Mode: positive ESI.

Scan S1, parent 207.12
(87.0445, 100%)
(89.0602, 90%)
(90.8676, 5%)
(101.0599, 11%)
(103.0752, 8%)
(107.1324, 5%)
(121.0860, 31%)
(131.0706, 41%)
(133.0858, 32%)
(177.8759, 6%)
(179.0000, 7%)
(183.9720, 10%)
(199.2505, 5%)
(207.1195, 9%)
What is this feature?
Low-mass fragments fit 131.0706 C6H11O3+. No confident formula. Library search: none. It comes off at 1.6 min.

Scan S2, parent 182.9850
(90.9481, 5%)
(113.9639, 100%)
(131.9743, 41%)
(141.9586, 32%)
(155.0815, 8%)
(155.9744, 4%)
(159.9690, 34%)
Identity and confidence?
Likely inorganic or metal-containing ion. It comes off at 1.4 min.

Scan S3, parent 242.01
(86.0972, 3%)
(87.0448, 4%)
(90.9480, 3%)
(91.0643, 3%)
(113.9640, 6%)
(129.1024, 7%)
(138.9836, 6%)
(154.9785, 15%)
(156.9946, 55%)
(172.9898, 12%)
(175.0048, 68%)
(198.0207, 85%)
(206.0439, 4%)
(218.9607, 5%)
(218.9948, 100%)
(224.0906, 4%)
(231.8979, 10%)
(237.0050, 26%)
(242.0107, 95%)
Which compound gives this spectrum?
Probably not a sample metabolite as such: iron adduct ion, FeC8H12NO4+. It comes off at 1.5 min.

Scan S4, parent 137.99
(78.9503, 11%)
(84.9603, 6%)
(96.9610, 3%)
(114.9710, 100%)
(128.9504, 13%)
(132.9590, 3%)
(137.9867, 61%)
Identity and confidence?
Likely inorganic or metal-containing ion. It comes off at 1.6 min.

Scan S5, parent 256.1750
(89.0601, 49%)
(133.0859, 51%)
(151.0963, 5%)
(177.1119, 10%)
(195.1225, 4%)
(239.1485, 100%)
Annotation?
No confident formula. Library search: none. It comes off at 1.5 min.

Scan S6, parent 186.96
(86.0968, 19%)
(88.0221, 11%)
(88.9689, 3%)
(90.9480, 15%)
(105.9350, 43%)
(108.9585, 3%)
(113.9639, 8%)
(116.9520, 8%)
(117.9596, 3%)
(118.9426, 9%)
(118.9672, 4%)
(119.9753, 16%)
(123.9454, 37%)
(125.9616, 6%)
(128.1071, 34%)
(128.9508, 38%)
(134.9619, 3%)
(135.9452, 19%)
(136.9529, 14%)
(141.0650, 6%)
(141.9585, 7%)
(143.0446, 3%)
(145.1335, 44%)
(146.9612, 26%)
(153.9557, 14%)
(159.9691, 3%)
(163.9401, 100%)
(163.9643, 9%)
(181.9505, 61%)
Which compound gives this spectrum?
Likely inorganic or metal-containing ion. It comes off at 1.4 min.

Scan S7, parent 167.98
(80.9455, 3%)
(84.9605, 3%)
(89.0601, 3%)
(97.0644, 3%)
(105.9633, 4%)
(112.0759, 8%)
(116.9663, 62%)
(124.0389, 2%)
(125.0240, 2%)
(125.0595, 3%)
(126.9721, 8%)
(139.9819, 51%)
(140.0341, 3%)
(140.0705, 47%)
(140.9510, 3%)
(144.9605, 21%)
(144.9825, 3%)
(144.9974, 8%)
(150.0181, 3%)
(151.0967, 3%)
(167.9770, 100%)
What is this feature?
Likely inorganic or metal-containing ion. It comes off at 1.4 min.

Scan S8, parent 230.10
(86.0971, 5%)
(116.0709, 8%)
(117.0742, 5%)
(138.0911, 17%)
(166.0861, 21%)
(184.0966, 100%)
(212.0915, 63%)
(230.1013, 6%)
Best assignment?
Low-mass fragments fit 116.0709 C5H10NO2+. No confident formula. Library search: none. It comes off at 1.5 min.

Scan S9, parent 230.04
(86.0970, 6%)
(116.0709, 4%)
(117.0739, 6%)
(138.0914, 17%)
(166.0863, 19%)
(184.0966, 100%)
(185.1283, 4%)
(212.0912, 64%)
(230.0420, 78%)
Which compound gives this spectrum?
No confident formula. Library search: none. It comes off at 1.4 min.

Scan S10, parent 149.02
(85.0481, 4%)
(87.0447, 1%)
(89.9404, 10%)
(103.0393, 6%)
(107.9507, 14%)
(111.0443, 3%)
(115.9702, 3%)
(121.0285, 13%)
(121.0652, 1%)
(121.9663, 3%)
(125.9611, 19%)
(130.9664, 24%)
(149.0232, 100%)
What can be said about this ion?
Likely inorganic or metal-containing ion. It comes off at 1.6 min.

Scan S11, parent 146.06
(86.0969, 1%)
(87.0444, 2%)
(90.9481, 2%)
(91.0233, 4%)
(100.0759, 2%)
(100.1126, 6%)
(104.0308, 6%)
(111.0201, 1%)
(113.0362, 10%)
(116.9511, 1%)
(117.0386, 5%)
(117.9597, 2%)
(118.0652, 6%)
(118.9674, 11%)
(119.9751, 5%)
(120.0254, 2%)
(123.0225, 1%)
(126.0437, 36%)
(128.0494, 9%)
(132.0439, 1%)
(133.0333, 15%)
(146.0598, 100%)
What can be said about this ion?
Low-mass fragments fit 128.0494 C9H6N+, 118.0652 C8H8N+. No confident formula. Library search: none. It comes off at 1.5 min.

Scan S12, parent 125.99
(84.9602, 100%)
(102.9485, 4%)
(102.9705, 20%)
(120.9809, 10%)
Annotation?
Likely inorganic or metal-containing ion. It comes off at 1.5 min.

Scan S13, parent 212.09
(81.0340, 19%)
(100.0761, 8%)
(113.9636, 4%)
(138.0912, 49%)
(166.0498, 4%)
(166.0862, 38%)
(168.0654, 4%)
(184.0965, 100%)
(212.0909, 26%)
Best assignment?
Low-mass fragments fit 138.0912 C8H12NO+, 100.0761 C5H10NO+. No confident formula. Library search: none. It comes off at 1.5 min.

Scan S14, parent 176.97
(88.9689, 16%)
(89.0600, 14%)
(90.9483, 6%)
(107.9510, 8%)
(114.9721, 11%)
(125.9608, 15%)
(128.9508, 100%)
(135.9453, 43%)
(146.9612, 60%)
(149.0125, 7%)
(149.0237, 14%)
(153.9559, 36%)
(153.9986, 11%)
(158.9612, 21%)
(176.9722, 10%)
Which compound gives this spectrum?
Likely inorganic or metal-containing ion. It comes off at 1.5 min.

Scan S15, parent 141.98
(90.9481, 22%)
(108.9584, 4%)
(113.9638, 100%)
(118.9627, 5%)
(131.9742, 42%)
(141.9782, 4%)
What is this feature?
Likely inorganic or metal-containing ion. It comes off at 1.6 min.

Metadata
Organism or sample type: Homo sapiens
Mass spectrometer: Q Exactive
Sample: method: Q Exactive; material: feces
Study: AMG SeedGrant
Tags: fecal, American gut, uk gut
MassIVE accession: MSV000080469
